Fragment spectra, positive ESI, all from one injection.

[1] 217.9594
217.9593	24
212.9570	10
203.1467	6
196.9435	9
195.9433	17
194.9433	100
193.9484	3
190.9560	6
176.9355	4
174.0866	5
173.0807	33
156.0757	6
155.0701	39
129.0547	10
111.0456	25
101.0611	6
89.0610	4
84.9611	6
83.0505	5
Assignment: Likely inorganic or metal-containing ion. A better scan would help confirm this. Elutes at 1.1 min.

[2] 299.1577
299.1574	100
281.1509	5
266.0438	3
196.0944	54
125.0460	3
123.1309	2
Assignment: C12H24N2NaO5+; most likely C12H24N2O5 as [M+Na]+. No structure assigned. This ion alone may not settle the call. Elutes at 0.4 min.
Peaks:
  196.0944 = C8H15NNaO3+
  299.1574 = C12H24N2NaO5+ precursor

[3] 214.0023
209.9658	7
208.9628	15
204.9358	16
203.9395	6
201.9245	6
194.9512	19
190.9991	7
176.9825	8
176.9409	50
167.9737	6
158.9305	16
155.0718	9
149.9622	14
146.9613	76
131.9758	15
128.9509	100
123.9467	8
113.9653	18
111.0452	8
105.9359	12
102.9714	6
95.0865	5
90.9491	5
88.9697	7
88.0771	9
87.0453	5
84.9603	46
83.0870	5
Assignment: Likely inorganic or metal-containing ion. Elutes at 0.4 min.

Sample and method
Source: Homo sapiens
Mass spectrometer: Q Exactive
Preparation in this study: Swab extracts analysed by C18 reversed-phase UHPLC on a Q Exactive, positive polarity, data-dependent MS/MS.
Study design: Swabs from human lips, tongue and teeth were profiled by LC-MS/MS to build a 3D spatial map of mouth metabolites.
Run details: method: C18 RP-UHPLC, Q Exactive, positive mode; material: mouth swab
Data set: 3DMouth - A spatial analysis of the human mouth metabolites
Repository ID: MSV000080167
